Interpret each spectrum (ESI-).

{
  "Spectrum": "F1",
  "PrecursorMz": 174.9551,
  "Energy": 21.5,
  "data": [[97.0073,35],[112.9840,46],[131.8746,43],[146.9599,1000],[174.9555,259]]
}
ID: Reads as inorganic or metal-containing ion. This scan alone may not settle the call. (p = 0.78). Retention time: 26.3 min.

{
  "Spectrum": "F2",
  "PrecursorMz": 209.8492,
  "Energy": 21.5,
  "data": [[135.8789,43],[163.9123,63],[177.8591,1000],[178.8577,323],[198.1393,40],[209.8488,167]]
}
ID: Reads as inorganic or metal-containing ion. This scan alone may not settle the call. (p = 0.78). Retention time: 26.2 min.

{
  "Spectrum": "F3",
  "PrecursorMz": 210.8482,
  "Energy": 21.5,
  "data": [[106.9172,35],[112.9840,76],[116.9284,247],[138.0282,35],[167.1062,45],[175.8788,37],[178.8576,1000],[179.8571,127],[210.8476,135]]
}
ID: Reads as inorganic or metal-containing ion. (p = 0.80) The spectrum may be mixed. Retention time: 26.2 min.

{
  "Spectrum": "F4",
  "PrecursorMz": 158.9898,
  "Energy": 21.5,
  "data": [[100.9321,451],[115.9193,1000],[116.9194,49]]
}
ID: Reads as inorganic or metal-containing ion. (p = 0.80) The spectrum may be mixed. Retention time: 26.2 min.

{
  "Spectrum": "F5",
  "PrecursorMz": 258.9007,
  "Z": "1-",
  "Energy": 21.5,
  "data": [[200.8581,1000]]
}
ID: Reads as inorganic or metal-containing ion. This scan alone may not settle the call. (p = 0.78). Retention time: 26.3 min.

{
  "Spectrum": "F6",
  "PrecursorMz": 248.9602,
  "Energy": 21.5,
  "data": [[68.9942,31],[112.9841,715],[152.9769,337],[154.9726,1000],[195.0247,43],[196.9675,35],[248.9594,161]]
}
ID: Reads as inorganic or metal-containing ion. (p = 0.80). Retention time: 26.2 min.

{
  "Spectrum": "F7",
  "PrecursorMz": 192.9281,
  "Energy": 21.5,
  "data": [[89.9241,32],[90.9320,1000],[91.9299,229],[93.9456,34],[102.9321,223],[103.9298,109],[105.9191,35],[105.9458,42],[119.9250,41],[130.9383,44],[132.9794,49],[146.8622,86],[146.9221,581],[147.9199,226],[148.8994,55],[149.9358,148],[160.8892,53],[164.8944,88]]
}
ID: Reads as inorganic or metal-containing ion. (p = 0.80). Retention time: 26.2 min.

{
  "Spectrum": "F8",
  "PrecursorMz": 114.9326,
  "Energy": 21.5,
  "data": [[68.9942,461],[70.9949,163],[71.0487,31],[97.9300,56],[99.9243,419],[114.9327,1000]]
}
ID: Reads as inorganic or metal-containing ion. This scan alone may not settle the call. (p = 0.78) The spectrum may be mixed. Retention time: 26.3 min.

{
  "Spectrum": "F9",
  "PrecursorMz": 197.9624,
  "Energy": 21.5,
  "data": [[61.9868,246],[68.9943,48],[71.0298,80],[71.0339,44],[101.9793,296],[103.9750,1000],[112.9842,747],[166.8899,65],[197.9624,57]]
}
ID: Reads as inorganic or metal-containing ion. (p = 0.80). Retention time: 26.2 min.

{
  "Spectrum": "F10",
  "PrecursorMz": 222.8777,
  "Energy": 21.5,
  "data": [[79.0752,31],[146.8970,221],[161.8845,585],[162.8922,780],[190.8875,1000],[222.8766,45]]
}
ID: Reads as inorganic or metal-containing ion. (p = 0.80). Retention time: 26.3 min.

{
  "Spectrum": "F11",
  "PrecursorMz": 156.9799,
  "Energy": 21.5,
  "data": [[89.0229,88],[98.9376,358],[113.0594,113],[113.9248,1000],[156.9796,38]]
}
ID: Reads as inorganic or metal-containing ion. (p = 0.80). Retention time: 26.2 min.

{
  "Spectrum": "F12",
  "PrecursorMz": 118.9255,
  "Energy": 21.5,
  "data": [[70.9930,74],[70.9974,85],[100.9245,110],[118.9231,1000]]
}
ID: Reads as inorganic or metal-containing ion. This scan alone may not settle the call. (p = 0.78) The spectrum may be mixed. Retention time: 26.2 min.

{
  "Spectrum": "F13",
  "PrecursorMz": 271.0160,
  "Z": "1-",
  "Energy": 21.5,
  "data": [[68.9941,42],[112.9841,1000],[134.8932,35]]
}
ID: Reads as inorganic or metal-containing ion. (p = 0.80). Retention time: 26.2 min.

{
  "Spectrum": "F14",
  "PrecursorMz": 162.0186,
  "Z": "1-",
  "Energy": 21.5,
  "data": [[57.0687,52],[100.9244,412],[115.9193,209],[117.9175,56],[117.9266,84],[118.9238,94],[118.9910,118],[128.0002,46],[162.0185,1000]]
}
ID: Reads as inorganic or metal-containing ion. (p = 0.80) The spectrum may be mixed. Retention time: 26.2 min.

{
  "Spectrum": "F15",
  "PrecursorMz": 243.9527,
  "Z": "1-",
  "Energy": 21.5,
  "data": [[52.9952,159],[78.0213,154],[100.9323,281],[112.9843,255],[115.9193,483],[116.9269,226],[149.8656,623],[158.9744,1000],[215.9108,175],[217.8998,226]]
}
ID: Reads as inorganic or metal-containing ion. (p = 0.80). Retention time: 26.2 min.

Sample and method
Organism: Solanum lycopersicum
MS platform: Thermo Q Exactive Plus Orbitrap
Extract: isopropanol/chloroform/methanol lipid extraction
Treatment: hypoxia (48 h waterlogging)
Method: C30 reversed phase, negative mode
Strain: Moneymaker
Material: roots
Dataset: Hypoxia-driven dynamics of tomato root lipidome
